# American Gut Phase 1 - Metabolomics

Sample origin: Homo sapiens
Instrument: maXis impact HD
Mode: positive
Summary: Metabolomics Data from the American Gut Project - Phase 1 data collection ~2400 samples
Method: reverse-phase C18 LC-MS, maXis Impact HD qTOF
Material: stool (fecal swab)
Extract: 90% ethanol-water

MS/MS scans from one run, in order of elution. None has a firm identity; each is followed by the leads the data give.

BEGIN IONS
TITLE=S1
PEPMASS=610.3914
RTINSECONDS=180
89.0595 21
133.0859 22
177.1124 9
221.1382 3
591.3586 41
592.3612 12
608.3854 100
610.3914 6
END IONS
By mass alone: 89.0595 C4H9O2+. Often a marker: 89.0595 (polyethylene glycol unit); isomers are possible.

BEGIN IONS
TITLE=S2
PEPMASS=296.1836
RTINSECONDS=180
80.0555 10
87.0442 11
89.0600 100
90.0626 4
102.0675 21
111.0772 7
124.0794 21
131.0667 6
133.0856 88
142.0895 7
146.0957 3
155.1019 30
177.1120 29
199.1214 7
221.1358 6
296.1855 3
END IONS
By mass alone: 89.0600 C4H9O2+, 87.0442 C4H7O2+. Often a marker: 89.0600 (polyethylene glycol unit); isomers are possible.

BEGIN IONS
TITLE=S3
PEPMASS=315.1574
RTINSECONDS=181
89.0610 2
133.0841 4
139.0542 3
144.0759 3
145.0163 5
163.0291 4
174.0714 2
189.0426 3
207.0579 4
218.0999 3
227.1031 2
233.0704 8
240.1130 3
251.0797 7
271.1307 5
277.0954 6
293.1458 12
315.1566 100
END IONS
Ion formula probably C19H23O4+. This scan alone may not settle the call.

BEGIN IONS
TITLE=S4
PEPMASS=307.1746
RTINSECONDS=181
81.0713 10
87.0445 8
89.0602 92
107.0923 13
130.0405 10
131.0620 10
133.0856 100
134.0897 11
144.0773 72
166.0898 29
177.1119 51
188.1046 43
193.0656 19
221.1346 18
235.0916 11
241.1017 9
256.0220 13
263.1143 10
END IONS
Formula candidates: C14H27O7+ 0.58. If right, neutral C14H26O7, [M+H]+. If C14H27O7+: fragments: 89.0602 C4H9O2+, 87.0445 C4H7O2+.

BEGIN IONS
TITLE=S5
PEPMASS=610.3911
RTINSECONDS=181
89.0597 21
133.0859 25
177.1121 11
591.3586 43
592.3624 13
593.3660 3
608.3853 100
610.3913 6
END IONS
By mass alone: 89.0597 C4H9O2+. Often a marker: 89.0597 (polyethylene glycol unit); isomers are possible.

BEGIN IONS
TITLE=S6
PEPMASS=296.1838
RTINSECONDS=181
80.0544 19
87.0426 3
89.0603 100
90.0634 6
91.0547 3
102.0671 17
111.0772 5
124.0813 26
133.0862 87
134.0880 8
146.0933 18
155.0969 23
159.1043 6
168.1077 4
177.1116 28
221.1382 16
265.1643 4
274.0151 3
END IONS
By mass alone: 89.0603 C4H9O2+. Often a marker: 89.0603 (polyethylene glycol unit); isomers are possible. Formula candidates: C16H26NO4+ 0.18.

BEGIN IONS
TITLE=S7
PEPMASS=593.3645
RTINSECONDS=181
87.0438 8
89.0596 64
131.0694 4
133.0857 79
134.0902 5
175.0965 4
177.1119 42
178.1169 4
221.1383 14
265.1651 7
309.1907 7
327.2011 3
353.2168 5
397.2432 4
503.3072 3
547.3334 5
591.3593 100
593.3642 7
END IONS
By mass alone: 89.0596 C4H9O2+, 87.0438 C4H7O2+. Often a marker: 89.0596 (polyethylene glycol unit); isomers are possible.

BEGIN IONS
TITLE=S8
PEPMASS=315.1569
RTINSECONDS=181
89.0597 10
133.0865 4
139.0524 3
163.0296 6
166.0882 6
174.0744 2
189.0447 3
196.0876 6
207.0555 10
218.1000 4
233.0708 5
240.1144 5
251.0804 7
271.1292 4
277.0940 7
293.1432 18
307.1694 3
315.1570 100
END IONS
Ion formula probably C19H23O4+. This scan alone may not settle the call.

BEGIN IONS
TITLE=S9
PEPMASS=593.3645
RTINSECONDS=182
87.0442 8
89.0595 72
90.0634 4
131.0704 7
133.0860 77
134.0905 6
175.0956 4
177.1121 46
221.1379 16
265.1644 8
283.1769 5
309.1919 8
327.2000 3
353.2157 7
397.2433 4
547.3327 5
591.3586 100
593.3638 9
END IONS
By mass alone: 131.0704 C6H11O3+, 89.0595 C4H9O2+, 87.0442 C4H7O2+. Often a marker: 89.0595 (polyethylene glycol unit); isomers are possible.

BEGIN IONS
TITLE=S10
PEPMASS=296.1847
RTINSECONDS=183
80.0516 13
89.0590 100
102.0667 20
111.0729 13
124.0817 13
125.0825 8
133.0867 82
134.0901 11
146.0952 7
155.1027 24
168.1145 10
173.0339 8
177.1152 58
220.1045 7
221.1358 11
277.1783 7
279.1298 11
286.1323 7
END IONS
By mass alone: 89.0590 C4H9O2+. Often a marker: 89.0590 (polyethylene glycol unit); isomers are possible.

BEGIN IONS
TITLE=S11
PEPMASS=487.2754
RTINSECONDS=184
89.0595 63 C4H9O2+
103.0395 10 C4H7O3+
112.0399 10
117.0898 10 C6H13O2+
123.0089 10
130.0502 9
133.0857 100
153.0312 10
177.1100 28
205.1065 19 C9H17O5+
211.0418 9
221.1318 13 C17H17+
259.0814 10 C11H15O7+
327.1310 9
451.2638 12
459.2756 28
460.2820 9
484.1974 14
END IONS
Composition C21H43O12+; not identified further. This scan alone may not settle the call. Estimated probability 0.91.
Candidates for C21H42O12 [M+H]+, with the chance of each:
O=C(O)CCOCCOCCOCCOCCOCCOCCOCCOCCOCCO (16%)
COC(=O)COCCOCCOCCOCCOCCOCCOCCOCCOCCO (4%)
not listed (80%)

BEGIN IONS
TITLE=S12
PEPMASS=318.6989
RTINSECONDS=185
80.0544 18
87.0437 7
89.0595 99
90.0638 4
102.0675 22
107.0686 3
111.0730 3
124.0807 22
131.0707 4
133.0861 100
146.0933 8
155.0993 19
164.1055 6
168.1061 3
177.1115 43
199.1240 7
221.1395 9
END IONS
By mass alone: 89.0595 C4H9O2+, 87.0437 C4H7O2+. Often a marker: 89.0595 (polyethylene glycol unit); isomers are possible.

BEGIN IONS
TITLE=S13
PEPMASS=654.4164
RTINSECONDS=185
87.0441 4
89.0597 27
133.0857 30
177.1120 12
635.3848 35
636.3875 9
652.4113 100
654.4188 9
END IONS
Tentatively HO-PEG14-OH, OCCOCCOCCOCCOCCOCCOCCOCCOCCOCCOCCOCCOCCOCCO (C28H58O15, [M+NH4]+). The selected precursor is its M+2 isotope peak. Estimated probability 0.56.

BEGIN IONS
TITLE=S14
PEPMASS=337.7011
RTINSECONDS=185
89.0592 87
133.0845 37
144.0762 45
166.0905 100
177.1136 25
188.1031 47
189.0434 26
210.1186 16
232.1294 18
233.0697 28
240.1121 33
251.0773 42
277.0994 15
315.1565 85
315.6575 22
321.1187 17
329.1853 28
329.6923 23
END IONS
By mass alone: 89.0592 C4H9O2+. Often a marker: 89.0592 (polyethylene glycol unit); isomers are possible.

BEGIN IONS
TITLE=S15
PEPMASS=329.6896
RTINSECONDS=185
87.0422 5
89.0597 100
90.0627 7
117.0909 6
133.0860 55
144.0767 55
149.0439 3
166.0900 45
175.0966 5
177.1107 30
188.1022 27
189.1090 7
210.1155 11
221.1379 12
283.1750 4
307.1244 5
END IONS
By mass alone: 89.0597 C4H9O2+. Often a marker: 89.0597 (polyethylene glycol unit); isomers are possible.

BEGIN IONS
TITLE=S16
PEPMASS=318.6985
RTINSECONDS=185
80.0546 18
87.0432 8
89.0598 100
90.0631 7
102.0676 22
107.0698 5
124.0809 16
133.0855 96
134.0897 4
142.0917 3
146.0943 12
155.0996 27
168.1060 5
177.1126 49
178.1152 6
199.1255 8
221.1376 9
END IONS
By mass alone: 107.0698 C4H11O3+, 89.0598 C4H9O2+, 87.0432 C4H7O2+. Often a marker: 89.0598 (polyethylene glycol unit); isomers are possible.

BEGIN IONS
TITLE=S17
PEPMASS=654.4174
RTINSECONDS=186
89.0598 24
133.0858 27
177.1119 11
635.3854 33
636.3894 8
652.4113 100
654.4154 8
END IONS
Tentatively HO-PEG14-OH, OCCOCCOCCOCCOCCOCCOCCOCCOCCOCCOCCOCCOCCOCCO (C28H58O15, [M+NH4]+). The selected precursor is its M+2 isotope peak. Estimated probability 0.68.

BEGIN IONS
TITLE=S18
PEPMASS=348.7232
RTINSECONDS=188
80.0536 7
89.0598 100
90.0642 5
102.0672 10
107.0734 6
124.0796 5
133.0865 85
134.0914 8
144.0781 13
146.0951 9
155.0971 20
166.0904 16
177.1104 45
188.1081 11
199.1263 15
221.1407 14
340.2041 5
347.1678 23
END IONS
By mass alone: 89.0598 C4H9O2+. Often a marker: 89.0598 (polyethylene glycol unit); isomers are possible.

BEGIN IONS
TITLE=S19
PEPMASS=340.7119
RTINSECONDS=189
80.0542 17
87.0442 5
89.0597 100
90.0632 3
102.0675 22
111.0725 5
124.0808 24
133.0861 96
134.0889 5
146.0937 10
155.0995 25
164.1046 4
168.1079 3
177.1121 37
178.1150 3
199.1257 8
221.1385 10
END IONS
By mass alone: 89.0597 C4H9O2+. Often a marker: 89.0597 (polyethylene glycol unit); isomers are possible.

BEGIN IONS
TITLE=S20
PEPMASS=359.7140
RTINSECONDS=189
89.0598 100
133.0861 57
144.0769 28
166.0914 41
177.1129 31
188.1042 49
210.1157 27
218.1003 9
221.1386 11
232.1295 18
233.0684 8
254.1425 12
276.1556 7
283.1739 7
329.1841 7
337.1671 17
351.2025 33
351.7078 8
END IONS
By mass alone: 89.0598 C4H9O2+. Often a marker: 89.0598 (polyethylene glycol unit); isomers are possible.

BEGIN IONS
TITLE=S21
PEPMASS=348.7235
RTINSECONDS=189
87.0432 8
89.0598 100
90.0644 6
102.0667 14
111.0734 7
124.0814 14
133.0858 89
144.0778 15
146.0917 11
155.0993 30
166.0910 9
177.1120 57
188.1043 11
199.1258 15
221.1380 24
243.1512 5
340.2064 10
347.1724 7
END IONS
By mass alone: 146.0917 C5H12N3O2+, 89.0598 C4H9O2+, 87.0432 C4H7O2+. Often a marker: 89.0598 (polyethylene glycol unit); isomers are possible.

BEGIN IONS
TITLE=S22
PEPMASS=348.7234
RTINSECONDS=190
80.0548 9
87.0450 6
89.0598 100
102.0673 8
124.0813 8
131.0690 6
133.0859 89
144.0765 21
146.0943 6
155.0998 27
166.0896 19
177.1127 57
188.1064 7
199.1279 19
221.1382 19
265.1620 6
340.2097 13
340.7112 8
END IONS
By mass alone: 89.0598 C4H9O2+. Often a marker: 89.0598 (polyethylene glycol unit); isomers are possible.

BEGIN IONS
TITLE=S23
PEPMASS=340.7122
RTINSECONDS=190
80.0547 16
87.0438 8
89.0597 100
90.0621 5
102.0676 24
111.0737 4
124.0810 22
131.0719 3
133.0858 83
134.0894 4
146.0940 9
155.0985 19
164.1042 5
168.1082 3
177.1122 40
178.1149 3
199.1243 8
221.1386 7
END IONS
By mass alone: 89.0597 C4H9O2+, 87.0438 C4H7O2+. Often a marker: 89.0597 (polyethylene glycol unit); isomers are possible.

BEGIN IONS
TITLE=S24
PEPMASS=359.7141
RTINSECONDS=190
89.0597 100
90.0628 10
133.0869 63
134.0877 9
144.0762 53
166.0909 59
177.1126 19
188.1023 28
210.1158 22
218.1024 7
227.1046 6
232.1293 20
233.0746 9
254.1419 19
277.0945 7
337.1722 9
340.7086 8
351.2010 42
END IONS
By mass alone: 144.0762 C5H10N3O2+, 89.0597 C4H9O2+. Often a marker: 89.0597 (polyethylene glycol unit); isomers are possible.

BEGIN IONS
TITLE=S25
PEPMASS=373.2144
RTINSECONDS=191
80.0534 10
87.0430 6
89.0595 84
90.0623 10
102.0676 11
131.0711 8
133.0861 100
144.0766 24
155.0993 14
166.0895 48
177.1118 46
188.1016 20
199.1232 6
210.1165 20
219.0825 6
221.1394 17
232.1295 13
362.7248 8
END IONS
Likely magnesium adduct ion: MgC11H33N4O8+. Estimated probability 0.58.
